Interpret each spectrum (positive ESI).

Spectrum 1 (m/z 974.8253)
295.241 7 C22H31+
313.255 11 C22H33O+
339.290 30 C21H39O3+
577.520 24 C37H69O4+
599.500 7 C39H67O4+
625.519 18 C41H69O4+
627.538 151 C41H71O4+
629.552 24 C41H73O4+
649.516 10 C43H69O4+
651.535 96 C43H71O4+
653.551 17 C43H73O4+
675.534 26 C45H71O4+
701.552 7 C47H73O4+
898.791 25 C57H104NO6+ loss of C6H4
932.771 89 C60H102NO6+ loss of C3H6
932.865 103
957.789 35 C63H105O6+ loss of NH3
974.822 999 C63H108NO6+ precursor
Interpretation: Composition C63H108NO6+; not identified further. Likely class: Glycerolipids. A better scan would help confirm this. RT 10.4 min.

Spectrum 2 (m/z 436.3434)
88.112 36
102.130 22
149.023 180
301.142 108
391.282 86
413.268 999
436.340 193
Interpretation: Composition C26H46NO4+; not identified further. A better scan would help confirm this. Some main peaks are unassigned, so the spectrum may be mixed. RT 11.2 min.

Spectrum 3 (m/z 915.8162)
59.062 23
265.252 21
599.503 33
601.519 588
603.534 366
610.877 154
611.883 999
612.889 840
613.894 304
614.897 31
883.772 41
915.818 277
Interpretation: Composition C57H107N2O6+; not identified further. This ion alone may not settle the call. Some main peaks are unassigned, so the spectrum may be mixed. RT 10.5 min.

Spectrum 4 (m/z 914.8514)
565.553 62 C37H73O3+
566.560 170
567.563 144
578.515 33
579.534 999 C37H71O4+
591.570 42 C39H75O3+
592.577 138
593.584 383 C39H77O3+
599.506 22
601.518 22
617.590 34
641.591 87 C43H77O3+
758.574 76
786.599 258
849.823 47 C55H109O5+ loss of C4H3N
866.821 717
897.830 76 C59H109O5+ loss of NH3
914.857 262 C59H112NO5+ precursor
Interpretation: Best ion formula, uncertain: C59H112NO5+. RT 11.2 min.

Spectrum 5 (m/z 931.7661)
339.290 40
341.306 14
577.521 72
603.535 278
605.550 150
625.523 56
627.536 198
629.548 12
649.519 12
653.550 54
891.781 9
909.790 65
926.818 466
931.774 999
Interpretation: Composition C59H104NaO6+; not identified further. Likely class: Glycerolipids. This ion alone may not settle the call. RT 10.6 min.

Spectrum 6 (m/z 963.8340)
565.553 15 C37H73O3+
566.561 19
567.566 19
579.537 107
592.573 15
593.587 93 C39H77O3+
599.505 10
617.592 17
623.499 9 C39H68NaO4+
641.587 27
655.491 8 C39H68NaO6+
758.572 10
786.600 33
866.829 117
897.822 22
914.805 10
914.853 58
963.837 999 C61H112NaO6+ precursor
Interpretation: Likely formula C61H112O6 ([M+Na]+, ion C61H112NaO6+). Likely class: Glycerolipids. A better scan would help confirm this. RT 11.2 min.

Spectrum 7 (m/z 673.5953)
133.100 45 C10H13+
135.117 33
147.117 106 C11H15+
149.134 36
159.119 32
161.133 115 C12H17+
175.148 54 C13H19+
187.149 26
189.164 31
203.179 32
215.179 48 C16H23+
229.195 26
243.211 38
257.225 31
305.245 26
369.352 999 C27H45+
385.311 31
673.592 699 C47H77O2+ precursor
Interpretation: Probably CE 20:4, C47H76O2, as [M+H]+. A better scan would help confirm this. RT 10.6 min.

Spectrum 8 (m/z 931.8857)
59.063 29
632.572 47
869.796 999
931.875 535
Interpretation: Composition C59H115N2O5+; not identified further. This ion alone may not settle the call. Some main peaks are unassigned, so the spectrum may be mixed. RT 11.3 min.

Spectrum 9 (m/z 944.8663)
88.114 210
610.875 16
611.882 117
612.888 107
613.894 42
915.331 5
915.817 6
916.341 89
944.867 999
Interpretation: Composition C60H114NO6+; not identified further. A better scan would help confirm this. RT 10.5 min.

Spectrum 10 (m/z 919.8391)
59.062 34 C2H7N2+
265.253 19
551.503 15
577.520 678
579.536 590 C37H71O4+
604.539 19
605.551 720
614.897 16
619.567 16
620.573 33
878.819 195 C55H108NO6+ loss of C2H3N
919.841 999 C57H111N2O6+ precursor
Interpretation: Best ion formula, uncertain: C57H111N2O6+. This ion alone may not settle the call. RT 10.9 min.

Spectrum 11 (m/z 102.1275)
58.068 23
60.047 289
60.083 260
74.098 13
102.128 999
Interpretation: Best ion formula, uncertain: C6H16N+. RT 11.2 min.

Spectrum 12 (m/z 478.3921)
88.113 999 C5H14N+
161.132 29
175.149 22
383.367 84 C28H47+ loss of CH5NO4
397.383 361
478.392 219 C29H52NO4+ precursor
Interpretation: Best ion formula, uncertain: C29H52NO4+. Likely class: Steroids and steroid derivatives. RT 10.9 min.

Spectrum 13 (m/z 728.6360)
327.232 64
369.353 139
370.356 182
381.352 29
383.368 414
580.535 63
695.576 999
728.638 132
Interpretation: Composition C50H82NO2+; not identified further. Some main peaks are unassigned, so the spectrum may be mixed. RT 10.6 min.

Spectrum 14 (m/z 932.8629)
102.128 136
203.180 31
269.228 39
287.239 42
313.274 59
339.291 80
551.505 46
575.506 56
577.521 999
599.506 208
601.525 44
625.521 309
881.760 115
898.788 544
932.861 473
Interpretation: Likely formula C59H110O6 ([M+NH4]+, ion C59H114NO6+). RT 10.4 min.

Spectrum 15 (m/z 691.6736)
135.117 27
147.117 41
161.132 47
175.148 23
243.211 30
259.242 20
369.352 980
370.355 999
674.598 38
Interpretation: Tentative formulas, best first: C44H87N2O3+, score 0.15. RT 10.6 min.

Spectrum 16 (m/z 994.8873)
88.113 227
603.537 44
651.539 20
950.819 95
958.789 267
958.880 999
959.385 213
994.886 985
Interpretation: Best ion formula, uncertain: C64H116NO6+. RT 10.5 min.

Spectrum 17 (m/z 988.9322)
102.128 87
909.792 404
945.868 139
948.763 46
948.804 35
948.834 26
948.893 114 C60H118NO6+ loss of C3H4
948.930 30
971.825 20
974.715 20
974.816 82
974.910 999 C62H120NO6+ loss of CH2
988.923 289 C63H122NO6+ precursor
Interpretation: Best ion formula, uncertain: C63H122NO6+. RT 10.9 min.

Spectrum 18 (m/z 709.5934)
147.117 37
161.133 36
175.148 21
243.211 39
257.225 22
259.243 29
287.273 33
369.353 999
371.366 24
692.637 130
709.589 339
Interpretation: Tentatively SE 28:1/20:4, CCC=CCC=CCC=CCC=CCCCCCCC(=O)OC1CCC2(C)C(=CCC3C2CCC2(C)C(C(C)CCC(C)C(C)C)CCC32)C1 or a related isomer (C48H78O2, [M+Na]+). This ion alone may not settle the call. RT 10.8 min.

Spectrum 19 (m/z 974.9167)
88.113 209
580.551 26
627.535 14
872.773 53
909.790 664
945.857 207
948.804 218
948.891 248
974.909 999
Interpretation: Best ion formula, uncertain: C62H120NO6+. A better scan would help confirm this. RT 10.9 min.

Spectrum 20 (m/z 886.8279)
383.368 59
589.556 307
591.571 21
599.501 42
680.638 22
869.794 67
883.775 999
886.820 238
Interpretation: Best ion formula, uncertain: C57H108NO5+. Some main peaks are unassigned, so the spectrum may be mixed. RT 10.9 min.

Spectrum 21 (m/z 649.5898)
81.071 30
149.132 30
159.114 32
162.137 34
175.149 60 C13H19+
201.166 43 C15H21+
245.227 40 C18H29+
257.225 37 C19H29+
273.255 37
287.271 36 C21H35+
361.311 74 C24H41O2+
367.275 38
369.354 880 C27H45+
373.312 71 C25H41O2+
384.332 161
384.371 262
562.409 47
649.592 999 C45H77O2+ precursor
Interpretation: A weak lead: CE 18:2, C45H76O2, [M+H]+. RT 10.8 min.

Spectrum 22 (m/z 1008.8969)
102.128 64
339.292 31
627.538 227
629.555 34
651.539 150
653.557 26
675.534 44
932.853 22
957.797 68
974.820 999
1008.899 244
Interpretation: Best ion formula, uncertain: C65H118NO6+. Some main peaks are unassigned, so the spectrum may be mixed. RT 10.5 min.

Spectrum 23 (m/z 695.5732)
135.117 38
147.117 80 C11H15+
161.132 79 C12H17+
162.136 39
175.149 54 C13H19+
215.179 37
229.195 33
233.226 35
243.210 57
257.226 34
259.243 44
260.245 34
287.275 34
288.276 32
327.231 52
369.353 819
370.356 999
695.575 919 C47H76NaO2+ precursor
Interpretation: A weak lead: CE 20:4, C47H76O2, [M+Na]+. RT 10.6 min.

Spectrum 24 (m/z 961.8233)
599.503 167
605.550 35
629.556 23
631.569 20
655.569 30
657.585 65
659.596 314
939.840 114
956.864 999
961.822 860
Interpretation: Best ion formula, uncertain: C61H110NaO6+. RT 11.0 min.

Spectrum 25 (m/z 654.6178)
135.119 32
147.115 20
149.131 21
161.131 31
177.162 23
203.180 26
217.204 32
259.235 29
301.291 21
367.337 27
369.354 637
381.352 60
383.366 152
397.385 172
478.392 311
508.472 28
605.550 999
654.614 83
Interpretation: Best ion formula, uncertain: C44H80NO2+. RT 10.9 min.

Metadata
Sample origin: Mus musculus
Time: 10 months
Material: plasma
Treatment: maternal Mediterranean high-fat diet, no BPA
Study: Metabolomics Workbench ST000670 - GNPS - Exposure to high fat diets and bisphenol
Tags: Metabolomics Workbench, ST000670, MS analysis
